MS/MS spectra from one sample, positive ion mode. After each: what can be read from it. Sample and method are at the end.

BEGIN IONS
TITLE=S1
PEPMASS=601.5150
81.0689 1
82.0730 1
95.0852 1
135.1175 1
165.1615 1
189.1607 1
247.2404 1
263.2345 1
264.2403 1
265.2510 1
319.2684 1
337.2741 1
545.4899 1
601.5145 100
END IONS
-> Best ion formula, uncertain: C39H69O4+. A better scan would help confirm this. Confidence 0.73. tR 13.6 min. CE 10.
Fragment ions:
  601.5145 C39H69O4+ (precursor)
  545.4899 C36H65O3+
  337.2741 C21H37O3+
  265.2510 C18H33O+
  263.2345 C18H31O+
  247.2404 C18H31+
  95.0852 C7H11+
  81.0689 C6H9+

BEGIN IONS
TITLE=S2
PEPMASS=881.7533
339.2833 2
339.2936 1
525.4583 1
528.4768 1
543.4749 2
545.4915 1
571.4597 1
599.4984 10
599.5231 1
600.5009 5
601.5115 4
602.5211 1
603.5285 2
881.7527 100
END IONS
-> C57H101O6+; most likely C57H100O6 as [M+H]+. No structure assigned. Class: Glycerolipids. Confidence 0.74. tR 12.3 min. CE 10.
Fragment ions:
  881.7527 C57H101O6+ (precursor)
  603.5285 C39H71O4+
  602.5211 C39H70O4+•
  599.5231 C36H71O6+
  599.4984 C39H67O4+
  545.4915 C36H65O3+
  543.4749 C36H63O3+

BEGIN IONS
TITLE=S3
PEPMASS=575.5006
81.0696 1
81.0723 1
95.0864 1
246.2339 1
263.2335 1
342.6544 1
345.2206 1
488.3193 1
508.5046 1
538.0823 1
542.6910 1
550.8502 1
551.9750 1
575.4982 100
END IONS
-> Best ion formula, uncertain: C37H67O4+. A better scan would help confirm this. tR 12.1 min. CE 10.

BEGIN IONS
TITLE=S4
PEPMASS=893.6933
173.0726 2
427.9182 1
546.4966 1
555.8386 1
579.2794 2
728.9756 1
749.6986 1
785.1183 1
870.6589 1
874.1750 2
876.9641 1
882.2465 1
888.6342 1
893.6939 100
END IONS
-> Best ion formula, uncertain: C55H98KO6+. Another ion of the same compound would help confirm this. tR 10.0 min. CE 10.

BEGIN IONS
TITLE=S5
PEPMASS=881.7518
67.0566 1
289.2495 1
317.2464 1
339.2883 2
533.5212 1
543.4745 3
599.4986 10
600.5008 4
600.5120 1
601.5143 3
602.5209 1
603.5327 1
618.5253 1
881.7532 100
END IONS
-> C57H101O6+; most likely C57H100O6 as [M+H]+. No structure assigned. Class: Glycerolipids. Confidence 0.74. tR 11.5 min. CE 10.
Fragment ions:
  881.7532 C57H101O6+ (precursor)
  603.5327 C39H71O4+
  602.5209 C39H70O4+•
  601.5143 C39H69O4+
  600.5120 C39H68O4+•
  599.4986 C39H67O4+
  543.4745 C36H63O3+
  339.2883 C21H39O3+
  317.2464 C21H33O2+

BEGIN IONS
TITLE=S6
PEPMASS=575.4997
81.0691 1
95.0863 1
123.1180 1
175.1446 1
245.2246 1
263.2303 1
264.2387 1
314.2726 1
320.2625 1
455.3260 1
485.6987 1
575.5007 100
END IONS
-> Best ion formula, uncertain: C37H67O4+. tR 13.0 min. CE 10.

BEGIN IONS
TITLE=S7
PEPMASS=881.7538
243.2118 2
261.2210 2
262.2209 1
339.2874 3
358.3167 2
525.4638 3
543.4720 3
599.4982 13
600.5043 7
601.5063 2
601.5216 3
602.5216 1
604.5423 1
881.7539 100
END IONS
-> Best ion formula, uncertain: C57H101O6+. tR 12.8 min. CE 10.
Fragment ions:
  881.7539 C57H101O6+ (precursor)
  599.4982 C39H67O4+
  543.4720 C36H63O3+
  525.4638 C36H61O2+
  339.2874 C21H39O3+
  261.2210 C18H29O+

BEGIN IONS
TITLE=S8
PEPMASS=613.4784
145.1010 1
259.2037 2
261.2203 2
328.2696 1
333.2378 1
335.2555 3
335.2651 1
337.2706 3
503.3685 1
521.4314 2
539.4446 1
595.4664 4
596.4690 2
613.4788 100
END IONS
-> C39H65O5+; most likely C39H64O5 as [M+H]+. No structure assigned. Class: Glycerolipids. Confidence 0.87. tR 11.2 min. CE 10.
Fragment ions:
  613.4788 C39H65O5+ (precursor)
  595.4664 C39H63O4+
  539.4446 C36H59O3+
  521.4314 C36H57O2+
  503.3685 C31H51O5+
  337.2706 C21H37O3+
  335.2555 C21H35O3+
  261.2203 C18H29O+
  259.2037 C18H27O+
  145.1010 C11H13+

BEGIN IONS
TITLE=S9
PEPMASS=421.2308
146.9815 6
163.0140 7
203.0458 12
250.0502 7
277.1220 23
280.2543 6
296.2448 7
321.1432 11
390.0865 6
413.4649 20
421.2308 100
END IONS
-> Best ion formula, uncertain: C18H39NaO7P+. tR 9.3 min. CE 10.

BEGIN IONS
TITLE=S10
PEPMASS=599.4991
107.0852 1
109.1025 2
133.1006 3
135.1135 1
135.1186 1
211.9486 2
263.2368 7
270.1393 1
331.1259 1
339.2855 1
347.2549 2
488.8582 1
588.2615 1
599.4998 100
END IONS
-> Best ion formula, uncertain: C39H67O4+. tR 10.1 min. CE 10.

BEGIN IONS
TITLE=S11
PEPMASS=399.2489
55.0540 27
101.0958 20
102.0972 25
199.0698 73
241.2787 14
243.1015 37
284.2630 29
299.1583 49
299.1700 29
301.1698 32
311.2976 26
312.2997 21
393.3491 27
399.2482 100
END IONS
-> Best ion formula, uncertain: C18H40O7P+. Much of the strong signal is not assigned to this ion. tR 9.3 min. CE 10.

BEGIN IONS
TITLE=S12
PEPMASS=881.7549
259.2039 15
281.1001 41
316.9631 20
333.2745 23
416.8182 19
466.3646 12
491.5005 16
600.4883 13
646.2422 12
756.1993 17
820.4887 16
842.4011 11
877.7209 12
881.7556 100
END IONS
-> Best ion formula, uncertain: C57H101O6+. Another ion of the same compound would help confirm this. tR 9.1 min. CE 10.

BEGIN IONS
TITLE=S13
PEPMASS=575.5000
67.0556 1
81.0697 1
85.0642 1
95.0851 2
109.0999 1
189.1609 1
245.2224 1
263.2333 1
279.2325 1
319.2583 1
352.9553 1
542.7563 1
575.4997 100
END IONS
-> Best ion formula, uncertain: C37H67O4+. A better scan would help confirm this. tR 11.5 min. CE 10.

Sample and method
Mass spectrometer: Waters SYNAPT G2-S
